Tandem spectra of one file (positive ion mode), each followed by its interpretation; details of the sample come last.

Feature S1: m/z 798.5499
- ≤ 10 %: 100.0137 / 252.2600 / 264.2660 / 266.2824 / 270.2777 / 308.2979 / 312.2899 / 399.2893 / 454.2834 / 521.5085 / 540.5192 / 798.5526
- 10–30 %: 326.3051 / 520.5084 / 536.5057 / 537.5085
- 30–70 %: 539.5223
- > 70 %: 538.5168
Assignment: Likely the lipid PI-Cer 34:0;O3 (C40H80NO12P, [M+H]+). RT 593 s.
Fragment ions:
  798.5526: C40H81NO12P+ (precursor)
  538.5168: C34H68NO3+
  520.5084: C34H66NO2+
  326.3051: C20H40NO2+
  270.2777: C17H36NO+
  266.2824: C18H36N+

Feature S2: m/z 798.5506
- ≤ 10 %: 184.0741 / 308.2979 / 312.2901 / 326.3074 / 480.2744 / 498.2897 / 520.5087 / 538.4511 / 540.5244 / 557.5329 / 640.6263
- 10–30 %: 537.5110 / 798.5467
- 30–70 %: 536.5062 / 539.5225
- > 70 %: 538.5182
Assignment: Likely the lipid PI-Cer 34:0;O3 (C40H80NO12P, [M+H]+). RT 594 s.
Fragment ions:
  798.5467: C40H81NO12P+ (precursor)
  538.5182: C34H68NO3+
  520.5087: C34H66NO2+
  312.2901: C19H38NO2+

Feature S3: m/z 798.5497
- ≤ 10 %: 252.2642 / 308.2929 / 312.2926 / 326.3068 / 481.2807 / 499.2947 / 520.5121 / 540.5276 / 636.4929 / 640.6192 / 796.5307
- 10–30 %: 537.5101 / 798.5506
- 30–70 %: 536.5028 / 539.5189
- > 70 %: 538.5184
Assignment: Likely the lipid PI-Cer 34:0;O3 (C40H80NO12P, [M+H]+). RT 597 s.
Fragment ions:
  798.5506: C40H81NO12P+ (precursor)
  636.4929: C34H71NO7P+
  538.5184: C34H68NO3+
  536.5028: C34H66NO3+

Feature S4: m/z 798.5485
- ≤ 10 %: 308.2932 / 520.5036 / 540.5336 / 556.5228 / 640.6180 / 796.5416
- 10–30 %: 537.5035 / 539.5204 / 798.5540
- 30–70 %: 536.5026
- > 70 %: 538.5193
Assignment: Likely the lipid PI-Cer 34:0;O3 (C40H80NO12P, [M+H]+). RT 597 s.
Fragment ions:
  798.5540: C40H81NO12P+ (precursor)
  538.5193: C34H68NO3+
  536.5026: C34H66NO3+
  520.5036: C34H66NO2+
  308.2932: C20H38NO+

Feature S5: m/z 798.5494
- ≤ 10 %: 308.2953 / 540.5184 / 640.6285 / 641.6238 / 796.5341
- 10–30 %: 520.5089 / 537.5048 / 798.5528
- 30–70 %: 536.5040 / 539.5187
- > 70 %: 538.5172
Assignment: Likely the lipid PI-Cer 34:0;O3 (C40H80NO12P, [M+H]+). RT 599 s.
Fragment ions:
  798.5528: C40H81NO12P+ (precursor)
  538.5172: C34H68NO3+
  536.5040: C34H66NO3+
  520.5089: C34H66NO2+
  308.2953: C20H38NO+

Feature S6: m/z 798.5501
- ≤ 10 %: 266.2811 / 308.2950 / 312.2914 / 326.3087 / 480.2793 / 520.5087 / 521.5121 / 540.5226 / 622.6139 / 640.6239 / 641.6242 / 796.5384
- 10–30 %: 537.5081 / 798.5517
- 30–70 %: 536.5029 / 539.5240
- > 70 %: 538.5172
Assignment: Likely the lipid PI-Cer 34:0;O3 (C40H80NO12P, [M+H]+). RT 601 s.
Fragment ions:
  798.5517: C40H81NO12P+ (precursor)
  538.5172: C34H68NO3+
  536.5029: C34H66NO3+
  520.5087: C34H66NO2+
  308.2950: C20H38NO+

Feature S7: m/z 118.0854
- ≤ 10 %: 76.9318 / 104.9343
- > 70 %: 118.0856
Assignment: Best ion formula, uncertain: C5H12NO2+. RT 601 s.

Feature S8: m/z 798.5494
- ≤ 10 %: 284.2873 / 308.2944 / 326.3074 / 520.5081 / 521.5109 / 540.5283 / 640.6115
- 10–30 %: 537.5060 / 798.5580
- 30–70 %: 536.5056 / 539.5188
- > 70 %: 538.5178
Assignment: Likely the lipid PI-Cer 34:0;O3 (C40H80NO12P, [M+H]+). RT 602 s.
Fragment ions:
  538.5178: C34H68NO3+
  520.5081: C34H66NO2+
  308.2944: C20H38NO+

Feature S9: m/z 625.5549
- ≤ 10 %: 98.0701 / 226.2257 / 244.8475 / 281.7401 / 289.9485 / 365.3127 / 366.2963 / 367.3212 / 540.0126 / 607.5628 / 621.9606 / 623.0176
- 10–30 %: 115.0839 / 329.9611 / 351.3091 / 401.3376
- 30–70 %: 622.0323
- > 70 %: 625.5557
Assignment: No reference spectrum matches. No confident formula. RT 607 s.

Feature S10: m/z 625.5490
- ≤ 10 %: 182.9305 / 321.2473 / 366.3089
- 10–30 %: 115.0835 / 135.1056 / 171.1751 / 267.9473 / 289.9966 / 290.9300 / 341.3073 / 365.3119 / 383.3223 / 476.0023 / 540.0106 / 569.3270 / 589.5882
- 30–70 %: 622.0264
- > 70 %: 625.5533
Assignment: Best ion formula, uncertain: C37H73N2O5+. RT 609 s.

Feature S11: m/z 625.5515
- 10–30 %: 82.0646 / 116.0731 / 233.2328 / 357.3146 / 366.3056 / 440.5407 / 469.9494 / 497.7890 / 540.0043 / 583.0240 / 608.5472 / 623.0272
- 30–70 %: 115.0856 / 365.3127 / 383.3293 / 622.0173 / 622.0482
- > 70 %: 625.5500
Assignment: [M+H]+ of C37H72N2O5; probably NAOrn 15:0/17:0, CCCCCCCCCCCCCCC(=O)OC(CCCCCCCC)CCCCCCCC(=O)NC(CCCN)C(=O)O or a near isomer. RT 611 s.

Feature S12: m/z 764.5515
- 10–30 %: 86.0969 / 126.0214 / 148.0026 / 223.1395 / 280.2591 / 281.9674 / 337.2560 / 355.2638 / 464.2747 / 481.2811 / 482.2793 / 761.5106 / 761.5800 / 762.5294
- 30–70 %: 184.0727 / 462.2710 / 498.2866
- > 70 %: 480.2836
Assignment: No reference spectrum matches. No confident formula. RT 611 s.

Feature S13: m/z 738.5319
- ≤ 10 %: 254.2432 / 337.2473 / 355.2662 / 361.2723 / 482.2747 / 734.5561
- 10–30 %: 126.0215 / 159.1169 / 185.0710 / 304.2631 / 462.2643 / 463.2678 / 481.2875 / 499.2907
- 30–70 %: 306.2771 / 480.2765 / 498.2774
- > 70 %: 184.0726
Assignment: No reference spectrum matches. No confident formula. RT 617 s.

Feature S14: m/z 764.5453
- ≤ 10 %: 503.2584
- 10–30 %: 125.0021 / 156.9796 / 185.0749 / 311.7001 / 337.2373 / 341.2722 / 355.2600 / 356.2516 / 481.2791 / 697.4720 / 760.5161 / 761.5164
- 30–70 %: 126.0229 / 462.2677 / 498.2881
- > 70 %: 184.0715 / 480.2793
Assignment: Best ion formula, uncertain: C40H79NO10P+. RT 621 s.

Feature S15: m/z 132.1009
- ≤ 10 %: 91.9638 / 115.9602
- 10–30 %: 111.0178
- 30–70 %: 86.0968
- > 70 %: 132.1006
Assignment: C6H14NO2+; most likely C6H13NO2 as [M+H]+. No structure assigned. Likely class: Carboxylic acids and derivatives. RT 622 s.
Fragment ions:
  132.1006: C6H14NO2+ (precursor)
  86.0968: C5H12N+
Candidates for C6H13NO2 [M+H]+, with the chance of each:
  Isoleucine, CCC(C)C(N)C(=O)O 0.26
  Leucine, CC(C)CC(N)C(=O)O 0.04
  other 0.70

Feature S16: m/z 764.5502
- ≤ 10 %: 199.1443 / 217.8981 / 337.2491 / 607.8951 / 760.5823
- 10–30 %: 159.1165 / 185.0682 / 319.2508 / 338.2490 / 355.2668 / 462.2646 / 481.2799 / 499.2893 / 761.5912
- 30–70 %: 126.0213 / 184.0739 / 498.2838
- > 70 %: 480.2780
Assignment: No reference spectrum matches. No confident formula. RT 622 s.

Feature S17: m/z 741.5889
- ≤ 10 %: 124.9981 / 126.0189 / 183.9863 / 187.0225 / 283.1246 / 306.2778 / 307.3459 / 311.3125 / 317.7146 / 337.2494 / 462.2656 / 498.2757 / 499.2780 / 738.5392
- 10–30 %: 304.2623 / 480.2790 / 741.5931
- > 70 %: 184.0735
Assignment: Best ion formula, uncertain: C42H82N2O6P+. RT 625 s.
Fragment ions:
  741.5931: C42H82N2O6P+ (precursor)
  306.2778: C20H36NO+
  304.2623: C20H34NO+
  184.0735: C5H15NO4P+
  124.9981: C4HN2O3+

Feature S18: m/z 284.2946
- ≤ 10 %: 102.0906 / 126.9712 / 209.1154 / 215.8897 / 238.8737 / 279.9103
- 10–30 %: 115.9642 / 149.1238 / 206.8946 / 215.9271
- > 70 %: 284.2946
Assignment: Composition C18H38NO+; not identified further. RT 626 s.

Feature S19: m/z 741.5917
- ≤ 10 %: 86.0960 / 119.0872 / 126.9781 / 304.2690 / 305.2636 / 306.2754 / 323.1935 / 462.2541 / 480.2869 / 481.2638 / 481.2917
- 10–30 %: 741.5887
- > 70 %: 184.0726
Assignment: Best ion formula, uncertain: C42H82N2O6P+. RT 628 s.
Fragment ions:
  741.5887: C42H82N2O6P+ (precursor)
  184.0726: C5H15NO4P+

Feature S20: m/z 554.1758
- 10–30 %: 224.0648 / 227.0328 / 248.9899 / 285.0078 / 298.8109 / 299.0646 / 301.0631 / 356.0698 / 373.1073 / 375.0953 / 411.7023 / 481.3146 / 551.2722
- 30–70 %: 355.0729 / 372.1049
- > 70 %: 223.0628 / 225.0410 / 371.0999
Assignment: Likely siloxane background ion. RT 629 s.

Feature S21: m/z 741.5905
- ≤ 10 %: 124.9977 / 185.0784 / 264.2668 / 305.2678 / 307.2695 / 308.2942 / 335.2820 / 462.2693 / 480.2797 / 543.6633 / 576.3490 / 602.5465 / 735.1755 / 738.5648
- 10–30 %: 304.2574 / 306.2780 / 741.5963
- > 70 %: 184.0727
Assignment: Best ion formula, uncertain: C42H82N2O6P+. RT 630 s.
Fragment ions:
  741.5963: C42H82N2O6P+ (precursor)
  308.2942: C20H38NO+
  306.2780: C20H36NO+
  184.0727: C5H15NO4P+
  124.9977: C4HN2O3+

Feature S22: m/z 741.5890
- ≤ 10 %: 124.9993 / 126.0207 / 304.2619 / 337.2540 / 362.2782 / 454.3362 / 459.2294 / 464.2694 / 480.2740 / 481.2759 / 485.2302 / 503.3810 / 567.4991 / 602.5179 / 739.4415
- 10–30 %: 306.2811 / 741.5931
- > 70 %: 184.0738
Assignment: Best ion formula, uncertain: C42H82N2O6P+. RT 632 s.
Fragment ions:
  741.5931: C42H82N2O6P+ (precursor)
  304.2619: C20H34NO+
  124.9993: C2H6O4P+

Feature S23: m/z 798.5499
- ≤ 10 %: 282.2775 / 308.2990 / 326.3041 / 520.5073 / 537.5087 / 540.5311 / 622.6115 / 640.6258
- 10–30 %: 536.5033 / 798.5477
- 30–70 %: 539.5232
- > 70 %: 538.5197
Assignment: Likely the lipid PI-Cer 34:0;O3 (C40H80NO12P, [M+H]+). RT 635 s.
Fragment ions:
  798.5477: C40H81NO12P+ (precursor)
  540.5311: C34H70NO3+
  538.5197: C34H68NO3+
  536.5033: C34H66NO3+
  520.5073: C34H66NO2+
  326.3041: C20H40NO2+

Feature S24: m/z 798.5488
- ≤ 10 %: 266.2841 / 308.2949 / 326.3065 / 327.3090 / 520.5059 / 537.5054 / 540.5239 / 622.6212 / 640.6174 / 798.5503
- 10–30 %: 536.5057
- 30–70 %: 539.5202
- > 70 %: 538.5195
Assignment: Likely the lipid PI-Cer 34:0;O3 (C40H80NO12P, [M+H]+). RT 636 s.
Fragment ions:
  798.5503: C40H81NO12P+ (precursor)
  538.5195: C34H68NO3+
  326.3065: C20H40NO2+
  308.2949: C20H38NO+

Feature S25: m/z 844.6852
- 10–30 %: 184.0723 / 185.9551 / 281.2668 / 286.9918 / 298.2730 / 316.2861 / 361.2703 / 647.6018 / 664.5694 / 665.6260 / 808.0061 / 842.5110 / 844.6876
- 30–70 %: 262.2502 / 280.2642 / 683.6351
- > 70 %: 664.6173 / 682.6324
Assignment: Likely the lipid HexCer 42:1;O4 (C48H93NO10, [M+H]+). RT 649 s.
Fragment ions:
  844.6876: C48H94NO10+ (precursor)
  683.6351: C46H83O3+
  682.6324: C42H84NO5+
  664.6173: C42H82NO4+
  664.5694: C37H78NO8+
  647.6018: C45H77NO+•
  361.2703: C23H37O3+
  298.2730: C18H36NO2+
  280.2642: C18H34NO+
  262.2502: C18H32N+
  184.0723: C9H12O4+•

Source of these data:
MS platform: maXis
Sample: run type: blank
Study: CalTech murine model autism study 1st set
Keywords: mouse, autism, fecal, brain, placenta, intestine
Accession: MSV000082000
